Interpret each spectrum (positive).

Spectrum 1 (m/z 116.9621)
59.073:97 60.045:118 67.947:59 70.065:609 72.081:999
Not annotated. RT = 351 s Energy setting: 30.

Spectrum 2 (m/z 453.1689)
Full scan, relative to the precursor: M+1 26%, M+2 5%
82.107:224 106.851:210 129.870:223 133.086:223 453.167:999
Composition C24H30KO6+; not identified further. Another ion of the same compound would help confirm this. RT = 351 s Energy setting: 30.

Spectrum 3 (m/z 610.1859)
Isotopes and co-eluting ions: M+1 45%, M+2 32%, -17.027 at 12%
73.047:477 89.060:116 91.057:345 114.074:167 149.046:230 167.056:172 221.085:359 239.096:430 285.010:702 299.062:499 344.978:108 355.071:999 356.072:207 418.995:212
Reads as siloxane background ion. RT = 351 s Energy setting: 30.

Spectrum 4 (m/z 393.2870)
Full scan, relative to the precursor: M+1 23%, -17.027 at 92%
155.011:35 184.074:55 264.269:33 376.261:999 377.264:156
Losses from the precursor: NH3 to 376.261. [M+NH4]+ of C21H33N3O3; best candidate, uncertain: CC(C)(C)C(=O)Nc1cc(NC(=O)C(C)(C)C)cc(NC(=O)C(C)(C)C)c1. Another ion of the same compound would help confirm this. RT = 351 s Energy setting: 30.

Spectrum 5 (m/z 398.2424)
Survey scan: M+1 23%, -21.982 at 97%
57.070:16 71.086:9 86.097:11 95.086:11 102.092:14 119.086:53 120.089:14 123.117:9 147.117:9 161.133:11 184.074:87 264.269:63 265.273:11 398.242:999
Low-mass fragments fit 119.086 C9H11+, 102.092 C5H12NO+, 57.070 C4H9+. RT = 351 s Energy setting: 30.

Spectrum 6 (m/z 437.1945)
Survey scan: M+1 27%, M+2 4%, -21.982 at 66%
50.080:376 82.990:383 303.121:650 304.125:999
Best ion formula, uncertain: C24H30NaO6+. This scan alone may not settle the call. RT = 351 s Energy setting: 30.

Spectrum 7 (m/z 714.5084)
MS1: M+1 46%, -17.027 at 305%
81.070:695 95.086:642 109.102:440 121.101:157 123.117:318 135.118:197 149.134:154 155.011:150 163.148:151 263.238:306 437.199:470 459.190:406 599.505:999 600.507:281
Best ion formula, uncertain: C39H73NO8P+. RT = 352 s Energy setting: 30.

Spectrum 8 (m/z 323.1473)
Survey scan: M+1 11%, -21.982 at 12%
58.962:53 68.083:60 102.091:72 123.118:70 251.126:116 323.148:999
Composition C15H24NaO6+; not identified further. This scan alone may not settle the call. RT = 352 s Energy setting: 30.

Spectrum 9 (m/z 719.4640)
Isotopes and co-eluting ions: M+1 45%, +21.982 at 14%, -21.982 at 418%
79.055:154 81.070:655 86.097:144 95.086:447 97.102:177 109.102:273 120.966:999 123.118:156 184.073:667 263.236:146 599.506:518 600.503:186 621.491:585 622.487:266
Low-mass fragments fit 109.102 C8H13+, 95.086 C7H11+, 81.070 C6H9+. RT = 352 s Energy setting: 30.

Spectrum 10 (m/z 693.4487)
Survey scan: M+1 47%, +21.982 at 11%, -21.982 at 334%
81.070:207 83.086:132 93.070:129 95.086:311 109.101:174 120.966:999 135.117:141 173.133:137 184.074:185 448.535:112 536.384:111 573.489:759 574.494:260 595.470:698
Composition C37H67NaO8P+; not identified further. RT = 352 s Energy setting: 30.

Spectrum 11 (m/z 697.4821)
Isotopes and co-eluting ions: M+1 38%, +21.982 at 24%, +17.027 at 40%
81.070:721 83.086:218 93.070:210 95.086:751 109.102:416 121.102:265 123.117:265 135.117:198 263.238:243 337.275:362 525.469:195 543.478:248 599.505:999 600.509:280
Losses from the precursor: H3PO4 to 599.505. A weak lead: PA 36:4, C39H69O8P, [M+H]+. RT = 353 s Energy setting: 30.

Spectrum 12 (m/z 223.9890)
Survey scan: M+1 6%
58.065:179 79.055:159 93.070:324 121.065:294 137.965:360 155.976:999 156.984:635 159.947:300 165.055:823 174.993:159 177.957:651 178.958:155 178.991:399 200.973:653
Reads as inorganic or metal-containing ion. This scan alone may not settle the call. RT = 353 s Energy setting: 30.

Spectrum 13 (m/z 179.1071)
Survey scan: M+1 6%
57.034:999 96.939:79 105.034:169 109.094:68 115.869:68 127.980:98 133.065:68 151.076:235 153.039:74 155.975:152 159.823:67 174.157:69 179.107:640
Losses from the precursor: C2H4 to 151.076. Likely formula C11H14O2 ([M+H]+, ion C11H15O2+). This scan alone may not settle the call. RT = 353 s Energy setting: 30.
Possible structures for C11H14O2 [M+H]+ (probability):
- 1-(4-ethoxyphenyl)propan-1-one, CCOc1ccc(C(=O)CC)cc1, p=0.19
- not listed, p=0.81

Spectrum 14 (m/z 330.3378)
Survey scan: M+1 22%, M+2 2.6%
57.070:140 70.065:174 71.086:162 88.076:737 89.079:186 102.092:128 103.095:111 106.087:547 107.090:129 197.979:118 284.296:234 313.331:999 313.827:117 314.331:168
Losses from the precursor: C2H6O to 284.296. Composition C20H44NO2+; not identified further. Possibly formed in the source. RT = 353 s Energy setting: 30.

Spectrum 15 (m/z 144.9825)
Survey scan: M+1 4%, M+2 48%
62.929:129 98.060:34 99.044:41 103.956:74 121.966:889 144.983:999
Reads as inorganic or metal-containing ion. RT = 354 s Energy setting: 30.

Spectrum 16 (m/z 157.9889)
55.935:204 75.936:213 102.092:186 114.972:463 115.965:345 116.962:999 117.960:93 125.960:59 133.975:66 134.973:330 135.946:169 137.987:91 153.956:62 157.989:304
Reads as inorganic or metal-containing ion. RT = 354 s Energy setting: 30.

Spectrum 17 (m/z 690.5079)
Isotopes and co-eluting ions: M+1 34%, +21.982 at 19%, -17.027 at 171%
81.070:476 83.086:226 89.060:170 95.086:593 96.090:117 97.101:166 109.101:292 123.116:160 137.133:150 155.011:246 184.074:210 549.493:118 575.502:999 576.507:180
Composition C37H73NO8P+; not identified further. RT = 354 s Energy setting: 30.

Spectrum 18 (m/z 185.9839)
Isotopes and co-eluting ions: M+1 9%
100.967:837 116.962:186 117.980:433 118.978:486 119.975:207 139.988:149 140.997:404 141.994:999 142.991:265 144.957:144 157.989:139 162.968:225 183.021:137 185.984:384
Reads as inorganic or metal-containing ion. RT = 354 s Energy setting: 30.

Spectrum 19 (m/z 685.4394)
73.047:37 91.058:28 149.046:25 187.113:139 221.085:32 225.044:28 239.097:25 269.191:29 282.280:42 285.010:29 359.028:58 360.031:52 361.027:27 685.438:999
Reads as siloxane background ion. The spectrum may be mixed. RT = 354 s Energy setting: 30.

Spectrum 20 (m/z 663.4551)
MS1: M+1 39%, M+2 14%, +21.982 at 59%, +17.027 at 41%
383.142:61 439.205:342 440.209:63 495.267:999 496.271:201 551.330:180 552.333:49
Fragments: 495.267 C30H40O4P+, 439.205 C26H32O4P+. [M+H]+ of C42H63O4P, probably Tris(2,4-di-tert-butylphenyl)phosphate, CC(C)(C)c1ccc(OP(=O)(Oc2ccc(C(C)(C)C)cc2C(C)(C)C)Oc2ccc(C(C)(C)C)cc2C(C)(C)C)c(C(C)(C)C)c1. Likely class: Organic phosphoric acids and derivatives. RT = 355 s Energy setting: 30.
Possible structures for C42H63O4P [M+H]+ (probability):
- Tris(2,4-di-tert-butylphenyl)phosphate, CC(C)(C)c1ccc(OP(=O)(Oc2ccc(C(C)(C)C)cc2C(C)(C)C)Oc2ccc(C(C)(C)C)cc2C(C)(C)C)c(C(C)(C)C)c1, p=0.83
- not listed, p=0.17

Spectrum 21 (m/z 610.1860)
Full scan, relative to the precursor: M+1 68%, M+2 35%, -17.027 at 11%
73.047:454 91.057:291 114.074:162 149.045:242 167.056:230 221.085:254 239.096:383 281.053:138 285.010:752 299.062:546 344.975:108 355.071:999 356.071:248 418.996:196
Low-mass fragments fit 167.056 C6H7N4O2+, 149.045 C5H9O5+. RT = 355 s Energy setting: 30.

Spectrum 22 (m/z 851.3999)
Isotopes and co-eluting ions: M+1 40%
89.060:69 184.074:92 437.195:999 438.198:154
Best ion formula, uncertain: C48H60NaO12+. RT = 355 s Energy setting: 30.

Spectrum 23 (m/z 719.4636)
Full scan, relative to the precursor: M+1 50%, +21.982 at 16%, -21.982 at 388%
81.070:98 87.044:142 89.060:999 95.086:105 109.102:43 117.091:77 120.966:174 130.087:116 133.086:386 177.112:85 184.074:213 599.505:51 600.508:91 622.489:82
A weak lead: PA 36:4, C39H69O8P, [M+Na]+. Another ion of the same compound would help confirm this. RT = 357 s Energy setting: 30.

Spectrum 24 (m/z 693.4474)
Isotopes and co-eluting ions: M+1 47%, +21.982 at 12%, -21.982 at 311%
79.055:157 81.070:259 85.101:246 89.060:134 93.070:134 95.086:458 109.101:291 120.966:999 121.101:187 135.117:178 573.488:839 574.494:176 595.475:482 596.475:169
Assigned ions: 573.488 C35H66NaO4+, 95.086 C7H11+. Composition C37H67NaO8P+; not identified further. RT = 357 s Energy setting: 30.

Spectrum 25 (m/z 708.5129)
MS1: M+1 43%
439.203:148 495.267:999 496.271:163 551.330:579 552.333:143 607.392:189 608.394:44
Candidate ion formulas, none certain: C44H71NO4P+ 0.31. RT = 357 s Energy setting: 30.

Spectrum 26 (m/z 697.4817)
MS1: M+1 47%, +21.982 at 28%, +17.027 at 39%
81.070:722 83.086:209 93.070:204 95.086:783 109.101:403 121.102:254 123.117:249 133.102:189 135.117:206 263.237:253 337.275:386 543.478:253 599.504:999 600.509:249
Losses from the precursor: H3PO4 to 599.504. Assigned ions: 599.504 C39H67O4+, 95.086 C7H11+. A weak lead: PA 36:4, C39H69O8P, [M+H]+. RT = 357 s Energy setting: 30.

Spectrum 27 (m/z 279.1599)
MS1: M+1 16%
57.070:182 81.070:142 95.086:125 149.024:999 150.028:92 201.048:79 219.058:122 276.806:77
Peaks explained: 149.024 C8H5O3+, 95.086 C7H11+, 81.070 C6H9+, 57.070 C4H9+. Likely Dibutyl phthalate, CCCCOC(=O)c1ccccc1C(=O)OCCCC or a close isomer (C16H22O4, [M+H]+). RT = 357 s Energy setting: 30.
Possible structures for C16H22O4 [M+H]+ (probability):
- Dibutyl phthalate, CCCCOC(=O)c1ccccc1C(=O)OCCCC, p=0.80
- Diisobutyl phthalate, CC(C)COC(=O)c1ccccc1C(=O)OCC(C)C, p=0.06
- not listed, p=0.14

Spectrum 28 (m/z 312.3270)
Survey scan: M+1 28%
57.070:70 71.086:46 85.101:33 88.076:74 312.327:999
Likely formula C20H41NO ([M+H]+, ion C20H42NO+). RT = 357 s Energy setting: 30.
Possible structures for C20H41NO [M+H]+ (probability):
- 4-hexadecylmorpholine, CCCCCCCCCCCCCCCCN1CCOCC1, p=0.13
- not listed, p=0.87

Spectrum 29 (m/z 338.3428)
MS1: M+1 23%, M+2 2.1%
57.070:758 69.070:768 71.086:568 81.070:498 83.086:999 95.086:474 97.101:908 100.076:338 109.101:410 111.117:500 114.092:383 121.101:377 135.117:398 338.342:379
Likely formula C22H43NO ([M+H]+, ion C22H44NO+). RT = 358 s Energy setting: 30.

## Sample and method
Instrument: Thermo Orbitrap Exploris 120
Sample metadata: method: positive ion mode; material: sterilized milk culture; strain: isolate DR1; group: thermophile; treatment: thermophilic isolate inoculated, 55 C for 48 hours; chromatography: Reversed phase; ACQUITY UPLC HSS T3 (150 x 2.1mm,1.8um)
Dataset: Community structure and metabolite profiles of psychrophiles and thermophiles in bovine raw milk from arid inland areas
